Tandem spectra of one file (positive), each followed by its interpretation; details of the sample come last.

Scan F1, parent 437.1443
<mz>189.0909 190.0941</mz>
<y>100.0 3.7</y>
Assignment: Ion formula probably C21H25O10+. Collision energy 27.5.
Peak assignments: 189.0909 C12H13O2+

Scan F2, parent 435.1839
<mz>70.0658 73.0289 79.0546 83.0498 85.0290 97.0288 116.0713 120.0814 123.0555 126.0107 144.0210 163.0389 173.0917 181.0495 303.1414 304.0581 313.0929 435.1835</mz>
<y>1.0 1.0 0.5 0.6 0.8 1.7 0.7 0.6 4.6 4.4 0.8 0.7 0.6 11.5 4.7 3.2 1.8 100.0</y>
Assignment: Mass differences fit C5H8O4 to 303.1414. Small ions: 123.0555 C6H7N2O+, 120.0814 C8H10N+, 116.0713 C5H10NO2+, 97.0288 C5H5O2+, 85.0290 C4H5O2+, 83.0498 C5H7O+, 73.0289 C3H5O2+. Collision energy 27.5.

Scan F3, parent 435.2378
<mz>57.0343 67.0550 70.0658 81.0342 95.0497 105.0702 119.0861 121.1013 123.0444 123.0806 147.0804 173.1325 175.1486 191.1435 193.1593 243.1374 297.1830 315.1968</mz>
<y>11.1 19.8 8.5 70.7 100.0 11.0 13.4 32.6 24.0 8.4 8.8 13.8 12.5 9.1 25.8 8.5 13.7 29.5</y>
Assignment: Ion C24H35O7+, likely [M+H]+ of C24H34O7; structure open. Class: Prenol lipids. Collision energy 27.5.
Peak assignments: 315.1968 C20H27O3+; 243.1374 C16H19O2+; 193.1593 C13H21O+; 191.1435 C13H19O+; 175.1486 C13H19+; 173.1325 C13H17+; 147.0804 C10H11O+; 123.0806 C8H11O+; 123.0444 C7H7O2+; 121.1013 C9H13+; 119.0861 C9H11+; 105.0702 C8H9+; 95.0497 C6H7O+; 81.0342 C5H5O+; 67.0550 C5H7+; 57.0343 C3H5O+

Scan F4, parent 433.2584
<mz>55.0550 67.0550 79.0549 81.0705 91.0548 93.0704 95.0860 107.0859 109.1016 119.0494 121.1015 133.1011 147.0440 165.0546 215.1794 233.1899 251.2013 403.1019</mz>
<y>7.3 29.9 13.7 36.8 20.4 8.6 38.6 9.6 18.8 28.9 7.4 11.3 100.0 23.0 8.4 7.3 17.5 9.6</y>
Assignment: Ion C25H37O6+, likely [M+H]+ of C25H36O6; structure open. Collision energy 27.5.
Peak assignments: 251.2013 C16H27O2+; 233.1899 C16H25O+; 215.1794 C16H23+; 165.0546 C9H9O3+; 147.0440 C9H7O2+; 133.1011 C10H13+; 121.1015 C9H13+; 119.0494 C8H7O+; 109.1016 C8H13+; 107.0859 C8H11+; 95.0860 C7H11+; 93.0704 C7H9+; 91.0548 C7H7+; 81.0705 C6H9+; 79.0549 C6H7+; 67.0550 C5H7+; 55.0550 C4H7+

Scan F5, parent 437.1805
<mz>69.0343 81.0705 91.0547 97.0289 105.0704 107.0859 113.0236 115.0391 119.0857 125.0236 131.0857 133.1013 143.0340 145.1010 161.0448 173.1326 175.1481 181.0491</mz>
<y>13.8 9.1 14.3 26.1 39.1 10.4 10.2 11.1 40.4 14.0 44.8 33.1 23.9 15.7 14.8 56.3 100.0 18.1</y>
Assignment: Ion formula probably C22H29O9+. Collision energy 27.5.
Peak assignments: 181.0491 C9H9O4+; 175.1481 C13H19+; 173.1326 C13H17+; 161.0448 C6H9O5+; 145.1010 C11H13+; 143.0340 C6H7O4+; 133.1013 C10H13+; 131.0857 C10H11+; 125.0236 C6H5O3+; 119.0857 C9H11+; 115.0391 C5H7O3+; 113.0236 C5H5O3+; 107.0859 C8H11+; 105.0704 C8H9+; 97.0289 C5H5O2+; 91.0547 C7H7+; 81.0705 C6H9+; 69.0343 C4H5O+

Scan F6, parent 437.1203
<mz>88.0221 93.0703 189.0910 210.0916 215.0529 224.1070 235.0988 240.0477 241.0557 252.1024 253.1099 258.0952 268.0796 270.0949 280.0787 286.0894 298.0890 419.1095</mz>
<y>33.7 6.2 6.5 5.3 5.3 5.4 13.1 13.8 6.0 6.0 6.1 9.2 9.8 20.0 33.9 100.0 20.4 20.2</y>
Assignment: Ion formula probably C18H19F2N6O3S+. Collision energy 27.5.
Peak assignments: 419.1095 C18H17F2N6O2S+ loss of H2O; 258.0952 C15H16NOS+; 253.1099 C11H14FN4O2+; 241.0557 C9H10FN4OS+; 88.0221 C3H6NS+
Candidates for C18H18F2N6O3S [M+H]+, with the chance of each: Nc1nc(Nc2cc(F)c(-c3ccc(S(=O)(=O)N4CCOCC4)cc3)c(F)c2)n[nH]1, p=0.29; something else, p=0.71

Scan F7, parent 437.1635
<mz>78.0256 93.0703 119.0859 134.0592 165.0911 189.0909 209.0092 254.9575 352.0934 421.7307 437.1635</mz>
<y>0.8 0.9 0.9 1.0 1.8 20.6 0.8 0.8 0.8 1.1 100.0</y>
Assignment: Not annotated. Collision energy 27.5.

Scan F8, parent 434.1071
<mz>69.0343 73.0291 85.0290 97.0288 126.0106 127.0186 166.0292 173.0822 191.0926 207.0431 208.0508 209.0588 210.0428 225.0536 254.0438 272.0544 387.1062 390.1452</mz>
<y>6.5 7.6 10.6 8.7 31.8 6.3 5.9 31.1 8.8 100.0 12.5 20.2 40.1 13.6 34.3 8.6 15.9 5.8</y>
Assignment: Mass differences fit C6H12O6 to 254.0438. Small ions: 173.0822 C9H9N4+, 97.0288 C5H5O2+, 85.0290 C4H5O2+. Formula candidates: C14H21N5O9P+ 0.47. Collision energy 27.5.

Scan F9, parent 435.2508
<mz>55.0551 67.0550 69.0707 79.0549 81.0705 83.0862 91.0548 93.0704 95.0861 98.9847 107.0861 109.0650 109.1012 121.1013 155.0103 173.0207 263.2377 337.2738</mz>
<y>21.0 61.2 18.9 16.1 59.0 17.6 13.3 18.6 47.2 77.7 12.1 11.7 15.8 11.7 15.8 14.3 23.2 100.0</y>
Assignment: A weak lead: LPA 18:2, C21H39O7P, [M+H]+. Collision energy 27.5.
Peak assignments: 337.2738 C21H37O3+ loss of H3PO4; 263.2377 C18H31O+; 173.0207 C3H10O6P+; 155.0103 C3H8O5P+; 121.1013 C9H13+; 109.1012 C8H13+; 109.0650 C7H9O+; 107.0861 C8H11+; 98.9847 H4O4P+; 95.0861 C7H11+; 93.0704 C7H9+; 91.0548 C7H7+; 83.0862 C6H11+; 81.0705 C6H9+; 79.0549 C6H7+; 69.0707 C5H9+; 67.0550 C5H7+; 55.0551 C4H7+

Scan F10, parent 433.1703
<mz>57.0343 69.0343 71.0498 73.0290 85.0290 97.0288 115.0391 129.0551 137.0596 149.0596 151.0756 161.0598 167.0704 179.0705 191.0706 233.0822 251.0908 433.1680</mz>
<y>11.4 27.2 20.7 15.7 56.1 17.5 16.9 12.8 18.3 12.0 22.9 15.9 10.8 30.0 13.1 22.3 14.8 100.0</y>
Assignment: Small ions: 129.0551 C6H9O3+, 115.0391 C5H7O3+, 97.0288 C5H5O2+, 85.0290 C4H5O2+, 73.0290 C3H5O2+. Collision energy 27.5.

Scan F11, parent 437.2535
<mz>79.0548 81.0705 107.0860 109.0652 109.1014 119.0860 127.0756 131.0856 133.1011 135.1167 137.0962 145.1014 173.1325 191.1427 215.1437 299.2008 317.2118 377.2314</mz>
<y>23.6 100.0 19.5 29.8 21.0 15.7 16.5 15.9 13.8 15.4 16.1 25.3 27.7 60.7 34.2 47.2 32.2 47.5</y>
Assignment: Ion C24H37O7+, likely [M+H]+ of C24H36O7; structure open. Collision energy 27.5.
Peak assignments: 317.2118 C20H29O3+; 299.2008 C20H27O2+; 215.1437 C15H19O+; 191.1427 C13H19O+; 173.1325 C13H17+; 145.1014 C11H13+; 137.0962 C9H13O+; 135.1167 C10H15+; 133.1011 C10H13+; 131.0856 C10H11+; 127.0756 C7H11O2+; 119.0860 C9H11+; 109.1014 C8H13+; 109.0652 C7H9O+; 107.0860 C8H11+; 81.0705 C6H9+; 79.0548 C6H7+
Candidates for C24H36O7 [M+H]+, with the chance of each: CC(=O)OCC1(C)C(OC(C)=O)CCC2(C)C1CCC(C)C21CCC2(COC(=O)C2)O1, p=0.35; something else, p=0.65

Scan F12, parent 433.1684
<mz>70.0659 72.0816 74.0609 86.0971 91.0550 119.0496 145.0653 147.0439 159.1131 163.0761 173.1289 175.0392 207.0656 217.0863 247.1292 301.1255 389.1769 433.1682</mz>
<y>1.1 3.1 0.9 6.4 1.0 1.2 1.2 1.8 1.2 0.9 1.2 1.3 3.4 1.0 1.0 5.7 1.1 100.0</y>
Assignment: Mass differences fit C5H8O4 to 301.1255. Small ions: 173.1289 C8H17N2O2+, 159.1131 C7H15N2O2+, 86.0971 C5H12N+. Possible markers: 86.0971 (leucine or isoleucine immonium). Collision energy 27.5.

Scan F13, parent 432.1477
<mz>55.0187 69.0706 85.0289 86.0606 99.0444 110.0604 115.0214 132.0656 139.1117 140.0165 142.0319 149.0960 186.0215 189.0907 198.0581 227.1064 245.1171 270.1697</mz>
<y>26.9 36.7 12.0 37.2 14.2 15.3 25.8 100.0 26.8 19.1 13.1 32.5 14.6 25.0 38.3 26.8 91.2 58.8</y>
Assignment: Formula candidates: C22H26NO6S+ 0.78. The first would be C22H25NO6S as [M+H]+. If C22H26NO6S+: main product ions: 245.1171 C15H17O3+, 227.1064 C15H15O2+, 198.0581 C9H12NO2S+, 189.0907 C12H13O2+, 186.0215 C7H8NO3S+, 149.0960 C10H13O+, 142.0319 C6H8NOS+, 140.0165 C6H6NOS+, 139.1117 C9H15O+, 132.0656 C5H10NO3+, 115.0214 C5H7OS+, 110.0604 C6H8NO+, 99.0444 C5H7O2+, 86.0606 C4H8NO+, 85.0289 C4H5O2+, 69.0706 C5H9+, 55.0187 C3H3O+. Collision energy 27.5.

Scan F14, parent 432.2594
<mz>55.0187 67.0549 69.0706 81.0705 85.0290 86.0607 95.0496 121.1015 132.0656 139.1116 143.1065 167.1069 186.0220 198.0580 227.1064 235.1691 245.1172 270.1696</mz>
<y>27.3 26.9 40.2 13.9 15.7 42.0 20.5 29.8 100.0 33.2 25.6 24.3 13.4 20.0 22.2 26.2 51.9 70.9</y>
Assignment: Ion formula probably C21H38NO8+. Collision energy 27.5.
Peak assignments: 270.1696 C14H24NO4+; 235.1691 C15H23O2+; 227.1064 C15H15O2+; 167.1069 C10H15O2+; 143.1065 C8H15O2+; 139.1116 C9H15O+; 132.0656 C5H10NO3+; 121.1015 C9H13+; 95.0496 C6H7O+; 86.0607 C4H8NO+; 85.0290 C4H5O2+; 81.0705 C6H9+; 69.0706 C5H9+; 67.0549 C5H7+; 55.0187 C3H3O+

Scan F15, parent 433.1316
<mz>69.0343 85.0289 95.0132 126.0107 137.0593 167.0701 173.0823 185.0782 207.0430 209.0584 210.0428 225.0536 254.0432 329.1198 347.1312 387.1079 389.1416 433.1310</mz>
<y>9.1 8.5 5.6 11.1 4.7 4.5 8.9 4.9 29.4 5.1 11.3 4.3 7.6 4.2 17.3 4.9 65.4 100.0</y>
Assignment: Mass differences fit CO2 to 389.1416, C3H2O3 to 347.1312. Small ions: 173.0823 C9H9N4+, 95.0132 C5H3O2+, 85.0289 C4H5O2+. Formula candidates: C14H21N6O10+ 0.11. Collision energy 27.5.

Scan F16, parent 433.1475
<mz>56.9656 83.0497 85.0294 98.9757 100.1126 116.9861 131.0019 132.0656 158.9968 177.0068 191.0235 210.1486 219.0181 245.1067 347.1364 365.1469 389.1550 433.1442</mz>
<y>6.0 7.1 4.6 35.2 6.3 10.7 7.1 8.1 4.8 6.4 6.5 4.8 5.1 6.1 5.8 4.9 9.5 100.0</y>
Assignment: Small ions: 132.0656 C5H10NO3+, 100.1126 C6H14N+, 83.0497 C5H7O+. Collision energy 27.5.

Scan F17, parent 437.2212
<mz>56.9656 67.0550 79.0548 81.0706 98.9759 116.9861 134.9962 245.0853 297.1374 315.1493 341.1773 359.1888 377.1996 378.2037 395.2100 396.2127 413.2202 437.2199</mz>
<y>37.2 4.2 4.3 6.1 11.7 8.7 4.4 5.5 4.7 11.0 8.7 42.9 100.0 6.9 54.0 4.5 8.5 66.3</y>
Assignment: Mass differences fit C2H2O to 395.2100, C2H4O2 to 377.1996. Collision energy 27.5.

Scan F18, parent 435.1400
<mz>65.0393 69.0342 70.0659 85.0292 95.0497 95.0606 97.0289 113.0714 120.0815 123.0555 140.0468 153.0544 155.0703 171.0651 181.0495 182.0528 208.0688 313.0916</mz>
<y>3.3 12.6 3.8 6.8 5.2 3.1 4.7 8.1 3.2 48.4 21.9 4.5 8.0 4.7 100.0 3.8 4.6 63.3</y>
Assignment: Formula candidates: C20H23N2O9+ 0.79. The first would be C20H22N2O9 as [M+H]+. If C20H23N2O9+: fragments: 313.0916 C14H17O8+, 181.0495 C9H9O4+, 171.0651 C8H11O4+, 155.0703 C8H11O3+, 153.0544 C8H9O3+, 123.0555 C6H7N2O+, 113.0714 C5H9N2O+, 97.0289 C5H5O2+, 95.0497 C6H7O+, 85.0292 C4H5O2+, 69.0342 C4H5O+. Collision energy 27.5.

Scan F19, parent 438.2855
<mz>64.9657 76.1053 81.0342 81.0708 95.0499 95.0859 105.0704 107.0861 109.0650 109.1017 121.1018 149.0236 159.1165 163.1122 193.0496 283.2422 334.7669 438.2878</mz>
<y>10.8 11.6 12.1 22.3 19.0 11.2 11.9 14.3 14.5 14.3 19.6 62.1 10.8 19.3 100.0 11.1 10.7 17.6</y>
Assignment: Ion formula probably C24H40NO6+. Collision energy 27.5.
Peak assignments: 438.2878 C24H40NO6+ (precursor); 283.2422 C21H31+; 193.0496 C10H9O4+; 163.1122 C11H15O+; 159.1165 C12H15+; 149.0236 C8H5O3+; 121.1018 C9H13+; 109.1017 C8H13+; 109.0650 C7H9O+; 107.0861 C8H11+; 105.0704 C8H9+; 95.0859 C7H11+; 95.0499 C6H7O+; 81.0708 C6H9+; 81.0342 C5H5O+

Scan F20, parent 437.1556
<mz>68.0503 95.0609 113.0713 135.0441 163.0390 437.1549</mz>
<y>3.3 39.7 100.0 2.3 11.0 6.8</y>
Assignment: Formula candidates: C20H25N2O9+ 0.85. The first would be C20H24N2O9 as [M+H]+. If C20H25N2O9+: fragments: 163.0390 C9H7O3+, 113.0713 C5H9N2O+, 95.0609 C5H7N2+. Collision energy 27.5.

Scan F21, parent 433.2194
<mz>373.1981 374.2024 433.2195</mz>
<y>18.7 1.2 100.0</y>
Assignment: Ion C22H34NaO7+, likely [M+Na]+ of C22H34O7; structure open. Collision energy 27.5.
Peak assignments: 433.2195 C22H34NaO7+ (precursor); 373.1981 C20H30NaO5+ loss of C2H4O2

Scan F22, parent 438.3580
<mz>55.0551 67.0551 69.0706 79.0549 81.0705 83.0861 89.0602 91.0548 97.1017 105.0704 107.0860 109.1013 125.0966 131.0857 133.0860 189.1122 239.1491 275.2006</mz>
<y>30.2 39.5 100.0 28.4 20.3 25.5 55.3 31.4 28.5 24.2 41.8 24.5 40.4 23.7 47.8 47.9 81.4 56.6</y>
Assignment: Ion formula probably C26H48NO4+. Collision energy 27.5.
Peak assignments: 189.1122 C9H17O4+; 131.0857 C10H11+; 125.0966 C8H13O+; 109.1013 C8H13+; 107.0860 C8H11+; 105.0704 C8H9+; 97.1017 C7H13+; 91.0548 C7H7+; 83.0861 C6H11+; 81.0705 C6H9+; 79.0549 C6H7+; 69.0706 C5H9+; 67.0551 C5H7+; 55.0551 C4H7+

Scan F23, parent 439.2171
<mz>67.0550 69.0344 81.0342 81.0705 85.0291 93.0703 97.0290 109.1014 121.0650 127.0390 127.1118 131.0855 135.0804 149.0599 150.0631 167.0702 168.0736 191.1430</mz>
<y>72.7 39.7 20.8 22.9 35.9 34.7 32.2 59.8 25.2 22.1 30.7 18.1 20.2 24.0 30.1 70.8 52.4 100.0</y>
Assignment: Small ions: 135.0804 C9H11O+, 131.0855 C10H11+, 127.1118 C8H15O+, 127.0390 C6H7O3+, 121.0650 C8H9O+, 109.1014 C8H13+, 97.0290 C5H5O2+, 93.0703 C7H9+, 85.0291 C4H5O2+, 81.0705 C6H9+. Collision energy 27.5.

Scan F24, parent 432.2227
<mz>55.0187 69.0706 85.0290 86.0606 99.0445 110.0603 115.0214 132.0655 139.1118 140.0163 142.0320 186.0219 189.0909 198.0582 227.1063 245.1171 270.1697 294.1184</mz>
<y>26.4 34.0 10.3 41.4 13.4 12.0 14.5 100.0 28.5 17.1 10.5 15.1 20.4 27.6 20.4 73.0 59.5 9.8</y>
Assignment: Ion formula probably C20H34NO9+. Collision energy 27.5.
Peak assignments: 294.1184 C11H20NO8+; 270.1697 C14H24NO4+; 227.1063 C15H15O2+; 189.0909 C12H13O2+; 139.1118 C9H15O+; 132.0655 C5H10NO3+; 110.0603 C6H8NO+; 99.0445 C5H7O2+; 86.0606 C4H8NO+; 85.0290 C4H5O2+; 69.0706 C5H9+; 55.0187 C3H3O+

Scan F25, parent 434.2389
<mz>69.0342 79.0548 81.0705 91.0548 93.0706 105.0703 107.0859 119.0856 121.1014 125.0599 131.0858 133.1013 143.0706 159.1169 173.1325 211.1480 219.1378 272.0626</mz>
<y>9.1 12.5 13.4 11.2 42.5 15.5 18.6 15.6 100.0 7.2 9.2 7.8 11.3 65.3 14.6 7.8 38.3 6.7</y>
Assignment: Ion C20H36NO9+, likely [M+NH4]+ of C20H32O9; structure open. Collision energy 27.5.
Peak assignments: 219.1378 C14H19O2+; 211.1480 C16H19+; 173.1325 C13H17+; 159.1169 C12H15+; 143.0706 C7H11O3+; 133.1013 C10H13+; 131.0858 C10H11+; 125.0599 C7H9O2+; 121.1014 C9H13+; 119.0856 C9H11+; 107.0859 C8H11+; 105.0703 C8H9+; 93.0706 C7H9+; 91.0548 C7H7+; 81.0705 C6H9+; 79.0548 C6H7+; 69.0342 C4H5O+

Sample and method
Organism listed for the study: Leonurus japonicus
Mass spectrometer: Q Exactive
Study: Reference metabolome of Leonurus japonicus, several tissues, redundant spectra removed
